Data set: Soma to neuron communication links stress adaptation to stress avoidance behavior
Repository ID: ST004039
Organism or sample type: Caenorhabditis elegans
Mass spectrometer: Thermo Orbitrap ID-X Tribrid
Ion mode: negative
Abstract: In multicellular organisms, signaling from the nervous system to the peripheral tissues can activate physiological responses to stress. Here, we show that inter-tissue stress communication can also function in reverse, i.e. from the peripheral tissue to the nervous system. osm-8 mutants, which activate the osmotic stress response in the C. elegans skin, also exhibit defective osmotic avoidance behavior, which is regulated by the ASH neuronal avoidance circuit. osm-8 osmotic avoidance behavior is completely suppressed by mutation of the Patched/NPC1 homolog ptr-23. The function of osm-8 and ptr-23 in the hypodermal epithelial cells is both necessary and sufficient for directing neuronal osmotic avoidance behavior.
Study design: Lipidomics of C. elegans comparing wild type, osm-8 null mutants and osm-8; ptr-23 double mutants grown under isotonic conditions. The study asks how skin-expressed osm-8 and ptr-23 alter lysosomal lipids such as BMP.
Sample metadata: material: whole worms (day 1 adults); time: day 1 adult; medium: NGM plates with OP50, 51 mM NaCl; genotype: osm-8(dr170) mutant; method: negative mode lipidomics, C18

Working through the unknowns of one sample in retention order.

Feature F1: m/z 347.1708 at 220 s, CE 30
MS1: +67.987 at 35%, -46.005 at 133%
125.999 <197>
124.668 <190>
99.956 <193>
65.230 <192>
59.014 <999> C2H3O2-
Call: The ion is C16H27O8-.

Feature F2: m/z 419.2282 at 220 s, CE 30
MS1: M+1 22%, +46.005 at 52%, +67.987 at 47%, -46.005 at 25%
255.072 <463> C8H15O9- (C12H20 lost)
159.938 <380>
155.852 <398>
97.066 <480> C6H9O-
61.988 <405>
59.014 <999> C2H3O2-
57.035 <404> C3H5O-
Call: Best ion formula, uncertain: C20H35O9-.

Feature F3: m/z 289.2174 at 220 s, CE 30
289.219 <339> precursor
276.989 <84>
113.061 <101> C6H9O2- (C13H20 lost)
97.066 <124> C6H9O- (C13H20O lost)
87.009 <91>
73.030 <84> C3H5O2-
59.014 <999> C2H3O2-
Call: The ion is C19H29O2-. This scan alone may not settle the call. The spectrum may be mixed.

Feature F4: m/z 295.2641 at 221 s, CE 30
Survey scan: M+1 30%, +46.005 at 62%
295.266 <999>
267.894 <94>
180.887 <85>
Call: Best ion formula, uncertain: C19H35O2-. This scan alone may not settle the call.

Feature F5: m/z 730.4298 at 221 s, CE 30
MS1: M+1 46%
712.054 <130>
656.396 <319>
506.324 <180> C25H49NO7P-
322.967 <111>
281.249 <999> C18H33O2-
223.778 <120>
167.071 <818> C9H11O3-
123.082 <178> C8H11O-
Call: Best ion formula, uncertain: C37H65NO11P-.

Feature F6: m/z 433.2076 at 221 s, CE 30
244.976 <359>
119.100 <208>
87.010 <266> C3H3O3-
59.014 <999> C2H3O2-
Call: The ion is C20H33O10-. This scan alone may not settle the call. The spectrum may be mixed.

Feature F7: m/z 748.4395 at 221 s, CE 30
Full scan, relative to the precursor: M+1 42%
675.411 <96>
674.405 <913> C34H61NO10P- (C3H6O2 lost)
520.343 <401>
296.268 <122>
295.264 <926> C19H35O2-
224.070 <130> C7H15NO5P-
200.897 <59>
185.083 <159>
171.066 <405> C8H11O4-
168.043 <77> C4H11NO4P-
153.056 <814> C8H9O3-
121.863 <57>
109.066 <999> C7H9O-
Call: Best ion formula, uncertain: C37H67NO12P-.

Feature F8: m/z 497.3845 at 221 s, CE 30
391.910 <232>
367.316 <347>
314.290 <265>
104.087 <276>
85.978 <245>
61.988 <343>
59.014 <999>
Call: Best ion formula, uncertain: C29H53O6-. Another ion of the same compound would help confirm this. The spectrum may be mixed.

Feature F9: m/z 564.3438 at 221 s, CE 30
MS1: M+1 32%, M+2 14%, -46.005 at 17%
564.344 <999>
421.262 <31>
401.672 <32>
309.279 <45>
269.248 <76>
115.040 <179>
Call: Candidate ion formulas, none certain: C33H46N3O5- (score 0.50, explains 86%). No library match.

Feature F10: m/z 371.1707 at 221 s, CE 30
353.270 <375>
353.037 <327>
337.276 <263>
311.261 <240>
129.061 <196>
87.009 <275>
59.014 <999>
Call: Best ion formula, uncertain: C18H27O8-. This scan alone may not settle the call. The spectrum may be mixed.

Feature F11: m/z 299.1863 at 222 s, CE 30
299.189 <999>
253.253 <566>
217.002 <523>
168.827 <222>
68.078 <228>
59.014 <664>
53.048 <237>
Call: Best ion formula, uncertain: C16H27O5-. This scan alone may not settle the call. The spectrum may be mixed.

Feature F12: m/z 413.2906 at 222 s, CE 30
395.318 <327>
379.321 <221>
216.121 <113>
199.171 <631> C12H23O2-
177.128 <115> C12H17O-
97.861 <99>
59.014 <999> C2H3O2-
Call: Best ion formula, uncertain: C23H41O6-. This scan alone may not settle the call. The spectrum may be mixed.

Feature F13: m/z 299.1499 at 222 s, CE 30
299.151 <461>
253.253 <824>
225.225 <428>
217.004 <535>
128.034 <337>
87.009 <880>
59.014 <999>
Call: The ion is C15H23O6-. Another ion of the same compound would help confirm this. The spectrum may be mixed.

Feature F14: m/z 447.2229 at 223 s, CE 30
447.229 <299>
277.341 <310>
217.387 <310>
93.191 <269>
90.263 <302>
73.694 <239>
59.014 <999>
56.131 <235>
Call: The ion is C21H35O10-. This scan alone may not settle the call. Much of the strong signal is not assigned to this ion. The spectrum may be mixed.

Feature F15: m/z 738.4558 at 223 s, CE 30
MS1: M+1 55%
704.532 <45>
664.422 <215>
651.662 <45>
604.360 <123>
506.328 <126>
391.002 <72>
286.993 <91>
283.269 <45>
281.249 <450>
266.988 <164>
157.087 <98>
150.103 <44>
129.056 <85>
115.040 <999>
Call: Formula: undetermined. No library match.

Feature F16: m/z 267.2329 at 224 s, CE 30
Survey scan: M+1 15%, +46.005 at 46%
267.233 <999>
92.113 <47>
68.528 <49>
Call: The ion is C17H31O2-. This scan alone may not settle the call.

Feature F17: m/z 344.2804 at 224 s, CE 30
153.219 <283>
59.568 <288>
59.014 <999> C2H3O2-
Call: The ion is C19H38NO4-. This scan alone may not settle the call. The spectrum may be mixed.

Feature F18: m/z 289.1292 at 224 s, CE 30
289.130 <213> precursor
278.216 <110>
245.228 <155>
119.996 <97>
113.061 <158> C6H9O2- (C7H12O5 lost)
99.045 <123> C5H7O2- (C8H14O5 lost)
87.009 <119> C3H3O3-
62.945 <102>
59.014 <999> C2H3O2-
57.035 <153> C3H5O-
Call: Best ion formula, uncertain: C13H21O7-. The spectrum may be mixed.

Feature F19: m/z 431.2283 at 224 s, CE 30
357.282 <404>
160.505 <255>
87.009 <697> C3H3O3-
78.404 <238>
59.014 <999> C2H3O2-
Call: Best ion formula, uncertain: C21H35O9-. The spectrum may be mixed.

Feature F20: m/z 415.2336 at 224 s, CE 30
356.327 <142>
143.071 <153> C7H11O3-
87.009 <339> C3H3O3-
73.030 <125> C3H5O2-
59.014 <999> C2H3O2-
Call: Best ion formula, uncertain: C21H35O8-. The spectrum may be mixed.

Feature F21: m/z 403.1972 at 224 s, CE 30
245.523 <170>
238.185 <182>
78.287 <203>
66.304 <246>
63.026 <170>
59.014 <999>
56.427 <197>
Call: The ion is C19H31O9-. This scan alone may not settle the call. Much of the strong signal is not assigned to this ion. The spectrum may be mixed.

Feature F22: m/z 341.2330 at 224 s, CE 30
299.259 <487>
281.249 <999>
281.209 <41>
59.014 <983> C2H3O2-
Call: Best ion formula, uncertain: C19H33O5-. This scan alone may not settle the call. The spectrum may be mixed.

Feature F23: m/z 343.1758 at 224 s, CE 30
300.262 <248>
283.257 <161>
282.253 <363>
176.131 <119>
97.910 <135>
59.014 <999> C2H3O2-
57.034 <136> C3H5O-
Call: The ion is C17H27O7-. This scan alone may not settle the call. The spectrum may be mixed.

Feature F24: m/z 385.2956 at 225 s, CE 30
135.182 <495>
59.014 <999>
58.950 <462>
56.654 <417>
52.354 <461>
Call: The ion is C22H41O5-. This scan alone may not settle the call. Much of the strong signal is not assigned to this ion. The spectrum may be mixed.

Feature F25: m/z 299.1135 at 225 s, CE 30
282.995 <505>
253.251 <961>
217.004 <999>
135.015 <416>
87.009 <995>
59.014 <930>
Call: The ion is C14H19O7-. This scan alone may not settle the call. The spectrum may be mixed.

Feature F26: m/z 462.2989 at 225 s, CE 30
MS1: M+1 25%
462.302 <999> precursor
453.321 <140>
404.205 <125>
265.254 <140> C18H33O- (C5H12NO5P lost)
196.038 <284> C5H11NO5P-
140.011 <184> C2H7NO4P-
82.093 <104>
59.014 <238> C2H3O2-
55.048 <123>
Call: The ion is C23H45NO6P-. This scan alone may not settle the call.

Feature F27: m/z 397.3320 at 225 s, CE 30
397.331 <999> precursor
205.806 <135>
111.574 <137>
59.014 <385> C2H3O2-
Call: The ion is C24H45O4-. This scan alone may not settle the call. The spectrum may be mixed.

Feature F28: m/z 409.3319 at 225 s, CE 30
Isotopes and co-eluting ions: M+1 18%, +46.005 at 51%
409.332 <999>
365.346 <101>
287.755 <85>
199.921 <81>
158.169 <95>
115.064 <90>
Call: The ion is C25H45O4-. This scan alone may not settle the call.

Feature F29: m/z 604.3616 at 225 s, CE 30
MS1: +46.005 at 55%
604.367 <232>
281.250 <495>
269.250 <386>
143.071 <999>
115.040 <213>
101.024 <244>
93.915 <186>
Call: Formula: undetermined. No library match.
